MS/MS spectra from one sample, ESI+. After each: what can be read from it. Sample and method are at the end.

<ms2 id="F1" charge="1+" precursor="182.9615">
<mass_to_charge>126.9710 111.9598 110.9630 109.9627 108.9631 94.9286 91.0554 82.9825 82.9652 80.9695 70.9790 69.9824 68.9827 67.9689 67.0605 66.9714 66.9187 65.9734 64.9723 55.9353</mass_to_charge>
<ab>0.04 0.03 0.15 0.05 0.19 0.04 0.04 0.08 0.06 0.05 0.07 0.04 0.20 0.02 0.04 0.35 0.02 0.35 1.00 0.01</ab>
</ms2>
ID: Likely inorganic or metal-containing ion. (p = 0.80). RT 15 s.

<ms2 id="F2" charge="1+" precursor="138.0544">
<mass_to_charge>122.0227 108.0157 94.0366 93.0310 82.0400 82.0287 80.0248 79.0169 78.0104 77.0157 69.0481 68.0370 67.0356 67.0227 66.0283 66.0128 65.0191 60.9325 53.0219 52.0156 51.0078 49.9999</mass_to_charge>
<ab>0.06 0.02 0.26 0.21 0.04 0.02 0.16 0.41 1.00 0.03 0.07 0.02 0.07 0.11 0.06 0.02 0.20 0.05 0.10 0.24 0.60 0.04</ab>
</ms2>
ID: Composition C7H8NO2+; not identified further. Some main peaks are unassigned, so the spectrum may be mixed. RT 18 s.

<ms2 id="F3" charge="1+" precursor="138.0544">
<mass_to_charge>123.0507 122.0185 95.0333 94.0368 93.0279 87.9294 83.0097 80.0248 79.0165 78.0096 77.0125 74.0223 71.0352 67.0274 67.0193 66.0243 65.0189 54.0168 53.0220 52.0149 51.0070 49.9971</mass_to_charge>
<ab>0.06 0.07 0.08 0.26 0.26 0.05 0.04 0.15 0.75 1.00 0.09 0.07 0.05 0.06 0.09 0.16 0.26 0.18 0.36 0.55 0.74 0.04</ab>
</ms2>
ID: Composition C7H8NO2+; not identified further. Some main peaks are unassigned, so the spectrum may be mixed. RT 18 s.

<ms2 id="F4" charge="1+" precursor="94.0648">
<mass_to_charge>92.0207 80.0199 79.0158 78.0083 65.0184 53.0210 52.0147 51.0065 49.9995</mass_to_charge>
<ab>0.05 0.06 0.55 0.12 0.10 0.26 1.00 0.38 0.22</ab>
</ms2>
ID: Composition C6H8N+; not identified further. May be an in-source fragment. Some main peaks are unassigned, so the spectrum may be mixed. RT 18 s.

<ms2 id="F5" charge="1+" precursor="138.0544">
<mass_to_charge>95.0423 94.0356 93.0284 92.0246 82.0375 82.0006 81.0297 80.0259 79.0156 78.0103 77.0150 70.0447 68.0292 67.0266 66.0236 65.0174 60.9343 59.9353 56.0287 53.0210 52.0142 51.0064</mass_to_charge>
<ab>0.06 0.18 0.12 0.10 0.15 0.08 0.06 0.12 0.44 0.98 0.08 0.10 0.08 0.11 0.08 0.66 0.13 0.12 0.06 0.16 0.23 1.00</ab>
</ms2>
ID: Composition C7H8NO2+; not identified further. Some main peaks are unassigned, so the spectrum may be mixed. RT 19 s.

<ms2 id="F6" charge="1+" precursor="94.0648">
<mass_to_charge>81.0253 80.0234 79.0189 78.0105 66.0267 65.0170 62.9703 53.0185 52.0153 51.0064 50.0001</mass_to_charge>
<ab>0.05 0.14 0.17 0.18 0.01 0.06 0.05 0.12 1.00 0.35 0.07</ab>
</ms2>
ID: Composition C6H8N+; not identified further. May be an in-source fragment. Some main peaks are unassigned, so the spectrum may be mixed. RT 19 s.

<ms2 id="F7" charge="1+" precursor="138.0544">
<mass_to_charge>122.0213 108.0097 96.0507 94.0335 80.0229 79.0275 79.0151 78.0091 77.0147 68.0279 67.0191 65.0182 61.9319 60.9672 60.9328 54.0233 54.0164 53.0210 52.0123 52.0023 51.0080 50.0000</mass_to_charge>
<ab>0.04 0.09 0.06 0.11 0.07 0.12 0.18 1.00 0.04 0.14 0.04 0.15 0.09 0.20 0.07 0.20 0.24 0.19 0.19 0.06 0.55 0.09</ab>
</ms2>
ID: Composition C7H8NO2+; not identified further. Some main peaks are unassigned, so the spectrum may be mixed. RT 19 s.

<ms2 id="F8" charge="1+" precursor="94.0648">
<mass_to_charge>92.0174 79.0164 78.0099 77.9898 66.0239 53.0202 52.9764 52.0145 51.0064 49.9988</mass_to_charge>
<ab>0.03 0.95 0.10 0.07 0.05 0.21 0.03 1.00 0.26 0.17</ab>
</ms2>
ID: Composition C6H8N+; not identified further. Some main peaks are unassigned, so the spectrum may be mixed. RT 19 s.

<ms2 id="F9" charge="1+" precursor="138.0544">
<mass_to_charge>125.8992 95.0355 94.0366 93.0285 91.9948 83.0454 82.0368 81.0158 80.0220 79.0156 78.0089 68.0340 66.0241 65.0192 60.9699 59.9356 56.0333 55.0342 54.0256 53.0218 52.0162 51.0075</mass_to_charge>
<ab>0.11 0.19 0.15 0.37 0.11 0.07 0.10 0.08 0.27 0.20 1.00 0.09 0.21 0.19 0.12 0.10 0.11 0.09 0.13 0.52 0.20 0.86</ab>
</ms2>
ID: Composition C7H8NO2+; not identified further. Some main peaks are unassigned, so the spectrum may be mixed. RT 20 s.

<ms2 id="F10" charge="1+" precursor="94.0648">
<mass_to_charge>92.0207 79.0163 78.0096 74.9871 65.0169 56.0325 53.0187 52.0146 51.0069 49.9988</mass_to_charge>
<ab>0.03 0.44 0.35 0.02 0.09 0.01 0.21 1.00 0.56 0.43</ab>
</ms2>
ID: Composition C6H8N+; not identified further. Some main peaks are unassigned, so the spectrum may be mixed. RT 20 s.

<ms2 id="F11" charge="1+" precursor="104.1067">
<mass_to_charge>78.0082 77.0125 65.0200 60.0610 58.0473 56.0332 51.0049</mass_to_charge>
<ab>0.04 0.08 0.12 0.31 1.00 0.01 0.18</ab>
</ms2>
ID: Best ion formula, uncertain: C5H14NO+. Some main peaks are unassigned, so the spectrum may be mixed. RT 20 s.

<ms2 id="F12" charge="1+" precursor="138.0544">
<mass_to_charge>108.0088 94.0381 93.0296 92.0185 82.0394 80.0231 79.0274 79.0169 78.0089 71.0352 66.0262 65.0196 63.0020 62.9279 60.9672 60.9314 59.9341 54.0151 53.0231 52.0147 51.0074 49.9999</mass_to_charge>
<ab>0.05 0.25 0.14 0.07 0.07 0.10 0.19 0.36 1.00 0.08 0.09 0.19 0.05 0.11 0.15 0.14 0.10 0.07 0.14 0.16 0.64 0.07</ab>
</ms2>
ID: Composition C7H8NO2+; not identified further. Some main peaks are unassigned, so the spectrum may be mixed. RT 20 s.

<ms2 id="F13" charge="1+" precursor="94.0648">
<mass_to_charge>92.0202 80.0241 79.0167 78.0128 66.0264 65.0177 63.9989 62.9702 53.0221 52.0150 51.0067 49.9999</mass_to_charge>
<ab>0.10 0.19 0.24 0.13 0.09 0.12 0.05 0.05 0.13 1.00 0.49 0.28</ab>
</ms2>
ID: Composition C6H8N+; not identified further. Some main peaks are unassigned, so the spectrum may be mixed. RT 20 s.

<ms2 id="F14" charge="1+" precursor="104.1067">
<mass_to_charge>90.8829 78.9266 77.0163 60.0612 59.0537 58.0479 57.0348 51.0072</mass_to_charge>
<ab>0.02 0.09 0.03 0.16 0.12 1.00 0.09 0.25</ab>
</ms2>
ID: Best ion formula, uncertain: C5H14NO+. Some main peaks are unassigned, so the spectrum may be mixed. RT 20 s.

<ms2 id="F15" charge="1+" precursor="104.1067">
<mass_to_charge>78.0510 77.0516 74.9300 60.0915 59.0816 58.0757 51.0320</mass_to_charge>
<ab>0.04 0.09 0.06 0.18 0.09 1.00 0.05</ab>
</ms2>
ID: Best ion formula, uncertain: C5H14NO+. This scan alone may not settle the call. Some main peaks are unassigned, so the spectrum may be mixed. RT 21 s.

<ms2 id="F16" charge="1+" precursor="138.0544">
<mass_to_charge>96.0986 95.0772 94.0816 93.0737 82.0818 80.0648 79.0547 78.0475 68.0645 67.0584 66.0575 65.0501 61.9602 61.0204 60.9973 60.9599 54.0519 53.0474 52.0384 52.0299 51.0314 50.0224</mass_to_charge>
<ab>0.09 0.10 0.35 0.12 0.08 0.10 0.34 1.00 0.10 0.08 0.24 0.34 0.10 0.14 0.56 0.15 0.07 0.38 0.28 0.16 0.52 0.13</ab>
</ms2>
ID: Composition C7H8NO2+; not identified further. This scan alone may not settle the call. RT 21 s.

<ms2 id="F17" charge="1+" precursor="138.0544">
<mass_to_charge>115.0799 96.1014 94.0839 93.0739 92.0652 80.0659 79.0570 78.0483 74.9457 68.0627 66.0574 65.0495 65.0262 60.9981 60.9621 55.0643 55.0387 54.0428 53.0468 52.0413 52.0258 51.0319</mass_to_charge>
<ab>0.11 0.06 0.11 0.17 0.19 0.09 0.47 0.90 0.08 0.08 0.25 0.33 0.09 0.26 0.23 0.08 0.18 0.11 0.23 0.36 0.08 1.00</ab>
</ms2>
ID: Composition C7H8NO2+; not identified further. This scan alone may not settle the call. Some main peaks are unassigned, so the spectrum may be mixed. RT 21 s.

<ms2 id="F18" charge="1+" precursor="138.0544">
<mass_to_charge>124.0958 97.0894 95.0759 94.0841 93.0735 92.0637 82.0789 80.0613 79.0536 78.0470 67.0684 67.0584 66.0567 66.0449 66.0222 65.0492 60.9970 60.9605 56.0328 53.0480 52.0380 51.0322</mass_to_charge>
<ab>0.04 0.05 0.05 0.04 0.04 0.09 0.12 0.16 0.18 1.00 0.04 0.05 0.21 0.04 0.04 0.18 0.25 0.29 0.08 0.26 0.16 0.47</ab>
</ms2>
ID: Composition C7H8NO2+; not identified further. This scan alone may not settle the call. RT 22 s.

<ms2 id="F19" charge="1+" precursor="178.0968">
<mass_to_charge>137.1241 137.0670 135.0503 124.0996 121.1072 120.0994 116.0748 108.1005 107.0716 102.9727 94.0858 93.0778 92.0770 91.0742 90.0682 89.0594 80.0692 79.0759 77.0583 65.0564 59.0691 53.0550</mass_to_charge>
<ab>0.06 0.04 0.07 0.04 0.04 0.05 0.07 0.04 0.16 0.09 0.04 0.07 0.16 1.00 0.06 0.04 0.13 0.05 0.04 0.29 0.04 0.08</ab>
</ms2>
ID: Best ion formula, uncertain: C9H12N3O+. RT 26 s.

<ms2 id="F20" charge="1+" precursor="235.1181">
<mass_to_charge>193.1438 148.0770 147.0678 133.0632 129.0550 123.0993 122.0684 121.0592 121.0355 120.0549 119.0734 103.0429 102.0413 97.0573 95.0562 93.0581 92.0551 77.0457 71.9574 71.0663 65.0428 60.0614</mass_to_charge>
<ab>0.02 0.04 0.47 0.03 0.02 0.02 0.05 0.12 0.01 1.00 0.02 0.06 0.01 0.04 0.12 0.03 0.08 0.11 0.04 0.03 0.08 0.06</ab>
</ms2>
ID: Formula candidates: C11H15N4O2+, score 0.20. RT 27 s.

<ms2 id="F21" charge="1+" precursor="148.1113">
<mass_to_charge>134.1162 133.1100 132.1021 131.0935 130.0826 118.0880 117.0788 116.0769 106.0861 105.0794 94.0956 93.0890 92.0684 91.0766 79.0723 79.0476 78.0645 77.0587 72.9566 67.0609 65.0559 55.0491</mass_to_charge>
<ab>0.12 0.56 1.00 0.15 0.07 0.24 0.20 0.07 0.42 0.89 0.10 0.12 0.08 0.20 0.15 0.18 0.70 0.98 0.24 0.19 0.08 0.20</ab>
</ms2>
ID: Best ion formula, uncertain: C10H14N+. This scan alone may not settle the call. Some main peaks are unassigned, so the spectrum may be mixed. RT 29 s.

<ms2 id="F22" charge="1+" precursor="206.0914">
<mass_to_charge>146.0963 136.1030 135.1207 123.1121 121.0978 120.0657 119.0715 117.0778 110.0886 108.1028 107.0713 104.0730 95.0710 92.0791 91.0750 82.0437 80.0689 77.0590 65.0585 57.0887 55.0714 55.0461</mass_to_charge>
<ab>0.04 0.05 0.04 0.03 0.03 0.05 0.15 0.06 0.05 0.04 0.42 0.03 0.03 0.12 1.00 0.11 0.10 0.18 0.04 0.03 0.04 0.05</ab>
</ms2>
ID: No confident match or formula. RT 29 s.

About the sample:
Source given for the study: Marine sponges, algae and tunicates
Study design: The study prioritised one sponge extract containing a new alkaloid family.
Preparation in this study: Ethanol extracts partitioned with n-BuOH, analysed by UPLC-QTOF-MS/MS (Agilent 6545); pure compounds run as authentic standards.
Extract: n-BuOH partition of EtOH extract
Method: UPLC-QTOF MS/MS, Agilent 6545
Material: marine sponge n-BuOH extract
Project: Marine Specimens Lab
